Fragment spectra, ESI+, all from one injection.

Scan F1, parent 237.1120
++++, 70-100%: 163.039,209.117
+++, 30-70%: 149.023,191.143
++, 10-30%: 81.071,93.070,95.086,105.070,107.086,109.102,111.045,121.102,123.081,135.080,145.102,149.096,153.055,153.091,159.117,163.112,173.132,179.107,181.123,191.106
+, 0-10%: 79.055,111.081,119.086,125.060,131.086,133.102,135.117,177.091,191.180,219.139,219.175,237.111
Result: C13H17O4+; most likely C13H16O4 as [M+H]+. No structure assigned. Likely class: Benzene and substituted derivatives. This scan alone may not settle the call. Eluted at 10.1 min.
Chance of each structure for C13H16O4 [M+H]+: 0.15 Butyl methyl phthalate, CCCCOC(=O)c1ccccc1C(=O)OC | 0.85 other

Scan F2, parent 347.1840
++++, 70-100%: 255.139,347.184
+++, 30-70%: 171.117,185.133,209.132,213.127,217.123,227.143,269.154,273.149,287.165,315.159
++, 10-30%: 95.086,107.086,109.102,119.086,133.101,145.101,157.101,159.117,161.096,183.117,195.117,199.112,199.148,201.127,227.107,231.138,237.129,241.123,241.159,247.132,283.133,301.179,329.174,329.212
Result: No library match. Tentative formulas, best first: C20H27O5+ (62% of fragment height). If right, neutral C20H26O5, [M+H]+. Mass differences fit CH4O to 315.159, C2H4O2 to 287.165, C6H10O4 to 201.127, C6H10O5 to 185.133. Small ions: 145.101 C11H13+, 119.086 C9H11+, 95.086 C7H11+. Eluted at 10.1 min.

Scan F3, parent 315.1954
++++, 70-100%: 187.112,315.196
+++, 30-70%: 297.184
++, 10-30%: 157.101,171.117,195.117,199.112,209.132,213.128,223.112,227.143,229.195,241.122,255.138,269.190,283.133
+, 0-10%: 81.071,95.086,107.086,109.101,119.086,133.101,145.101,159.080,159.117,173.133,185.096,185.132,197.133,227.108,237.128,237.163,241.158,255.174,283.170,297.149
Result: [M+H]+ of C20H26O3; a weak lead is CC(C)c1ccc2c(c1)C(=O)CC1C(C)(C(=O)O)CCCC21C or something close to it. Likely class: Prenol lipids. Eluted at 10.1 min.
Chance of each structure for C20H26O3 [M+H]+: 0.15 CC(C)c1ccc2c(c1)C(=O)CC1C(C)(C(=O)O)CCCC21C | 0.85 other

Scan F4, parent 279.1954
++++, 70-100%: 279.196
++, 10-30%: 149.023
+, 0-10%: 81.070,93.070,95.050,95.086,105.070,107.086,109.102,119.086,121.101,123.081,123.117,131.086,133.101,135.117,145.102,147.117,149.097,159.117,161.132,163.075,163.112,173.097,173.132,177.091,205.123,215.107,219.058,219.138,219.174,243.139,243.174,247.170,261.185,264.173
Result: Fragment formulas: 219.174 C15H23O+, 109.102 C8H13+, 107.086 C8H11+, 95.086 C7H11+. Composition C17H27O3+; not identified further. Eluted at 10.1 min.

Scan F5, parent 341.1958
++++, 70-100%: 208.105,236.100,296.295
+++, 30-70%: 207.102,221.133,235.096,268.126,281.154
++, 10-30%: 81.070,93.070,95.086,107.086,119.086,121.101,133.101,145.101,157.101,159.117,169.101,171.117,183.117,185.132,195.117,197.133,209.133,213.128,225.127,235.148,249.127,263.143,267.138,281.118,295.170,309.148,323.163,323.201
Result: Composition C18H29O6+; not identified further. This ion alone may not settle the call. Eluted at 10.2 min.

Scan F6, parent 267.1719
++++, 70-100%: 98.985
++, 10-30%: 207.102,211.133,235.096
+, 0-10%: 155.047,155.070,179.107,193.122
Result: [M+H]+ of C12H27O4P; best candidate, uncertain: Tributyl phosphate, CCCCOP(=O)(OCCCC)OCCCC. Likely class: Organic phosphoric acids and derivatives. Eluted at 10.2 min.
Chance of each structure for C12H27O4P [M+H]+: 0.62 Tributyl phosphate, CCCCOP(=O)(OCCCC)OCCCC | 0.08 Triisobutyl phosphate, CC(C)COP(=O)(OCC(C)C)OCC(C)C | 0.30 other

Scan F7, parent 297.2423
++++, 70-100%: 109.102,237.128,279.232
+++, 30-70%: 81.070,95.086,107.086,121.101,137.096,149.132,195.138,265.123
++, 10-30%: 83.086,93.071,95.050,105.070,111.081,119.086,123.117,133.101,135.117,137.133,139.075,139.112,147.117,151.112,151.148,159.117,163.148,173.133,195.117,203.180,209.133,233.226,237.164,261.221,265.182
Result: C18H33O3+; most likely C18H32O3 as [M+H]+. No structure assigned. Eluted at 10.2 min.

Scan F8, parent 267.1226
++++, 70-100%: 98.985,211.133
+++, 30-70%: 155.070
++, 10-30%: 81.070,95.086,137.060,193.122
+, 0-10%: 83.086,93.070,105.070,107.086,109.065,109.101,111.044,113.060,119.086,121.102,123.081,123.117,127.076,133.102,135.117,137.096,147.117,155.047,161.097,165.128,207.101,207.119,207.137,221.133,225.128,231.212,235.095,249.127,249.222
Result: Best ion formula, uncertain: C14H19O5+. Eluted at 10.3 min.

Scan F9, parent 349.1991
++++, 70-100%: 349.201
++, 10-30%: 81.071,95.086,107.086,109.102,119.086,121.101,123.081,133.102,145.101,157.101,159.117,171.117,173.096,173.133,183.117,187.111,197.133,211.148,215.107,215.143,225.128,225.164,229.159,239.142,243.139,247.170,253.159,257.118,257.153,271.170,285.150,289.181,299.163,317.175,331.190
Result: C20H29O5+; most likely C20H28O5 as [M+H]+. No structure assigned. Eluted at 10.3 min.

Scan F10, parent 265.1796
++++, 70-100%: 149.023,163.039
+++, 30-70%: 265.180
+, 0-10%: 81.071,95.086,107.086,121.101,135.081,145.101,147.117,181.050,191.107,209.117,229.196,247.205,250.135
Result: Main product ions: 191.107 C12H15O2+, 135.081 C9H11O+, 121.101 C9H13+. Composition C16H25O3+; not identified further. Much of the strong signal is not assigned to this ion. Eluted at 10.3 min.

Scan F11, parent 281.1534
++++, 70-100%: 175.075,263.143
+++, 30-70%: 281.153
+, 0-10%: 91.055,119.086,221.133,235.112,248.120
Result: C19H21O2+; most likely C19H20O2 as [M+H]+. No structure assigned. Eluted at 10.3 min.

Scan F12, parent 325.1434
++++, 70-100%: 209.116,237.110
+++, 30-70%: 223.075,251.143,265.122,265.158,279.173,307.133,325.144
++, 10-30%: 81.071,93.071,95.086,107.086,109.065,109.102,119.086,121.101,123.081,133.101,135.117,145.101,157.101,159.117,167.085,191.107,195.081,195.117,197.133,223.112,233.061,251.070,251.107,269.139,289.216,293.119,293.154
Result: C20H21O4+; most likely C20H20O4 as [M+H]+. No structure assigned. Eluted at 10.3 min.

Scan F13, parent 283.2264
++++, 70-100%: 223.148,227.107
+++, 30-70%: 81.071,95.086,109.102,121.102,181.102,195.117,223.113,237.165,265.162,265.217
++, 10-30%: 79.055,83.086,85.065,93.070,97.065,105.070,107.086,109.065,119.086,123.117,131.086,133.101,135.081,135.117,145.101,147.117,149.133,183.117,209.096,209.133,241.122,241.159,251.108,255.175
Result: Composition C17H31O3+; not identified further. Eluted at 10.3 min.

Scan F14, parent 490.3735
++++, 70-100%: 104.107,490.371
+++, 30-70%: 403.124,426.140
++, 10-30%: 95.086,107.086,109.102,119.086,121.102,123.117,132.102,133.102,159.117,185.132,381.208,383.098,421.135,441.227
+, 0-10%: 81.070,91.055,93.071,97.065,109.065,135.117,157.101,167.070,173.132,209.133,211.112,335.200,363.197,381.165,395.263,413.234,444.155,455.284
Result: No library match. No confident formula. Small ions: 133.102 C10H13+, 107.086 C8H11+, 104.107 C5H14NO+. Eluted at 10.3 min.

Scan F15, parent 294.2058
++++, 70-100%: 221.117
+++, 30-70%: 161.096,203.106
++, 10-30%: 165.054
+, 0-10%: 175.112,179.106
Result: Composition C17H28NO3+; not identified further. This scan alone may not settle the call. Eluted at 10.3 min.

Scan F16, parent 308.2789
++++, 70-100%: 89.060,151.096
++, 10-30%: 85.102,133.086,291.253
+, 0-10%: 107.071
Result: Main product ions: 151.096 C6H15O4+, 107.071 C4H11O3+, 85.102 C6H13+. [M+NH4]+ of C16H34O4; a weak lead is 2-[2-(2-decoxyethoxy)ethoxy]ethanol, CCCCCCCCCCOCCOCCOCCO or something close to it. Likely class: Organooxygen compounds. Eluted at 10.4 min.
Chance of each structure for C16H34O4 [M+NH4]+: 0.56 2-[2-(2-decoxyethoxy)ethoxy]ethanol, CCCCCCCCCCOCCOCCOCCO | 0.11 2-[2-[2-(8-methylnonoxy)ethoxy]ethoxy]ethanol, CC(C)CCCCCCCOCCOCCOCCO | 0.33 other

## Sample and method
Source given for the study: environmental samples
MS platform: Q Exactive
Preparation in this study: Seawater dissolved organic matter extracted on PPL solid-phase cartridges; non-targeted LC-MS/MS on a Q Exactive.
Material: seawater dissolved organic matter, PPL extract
Extract: PPL solid-phase extraction
Setting: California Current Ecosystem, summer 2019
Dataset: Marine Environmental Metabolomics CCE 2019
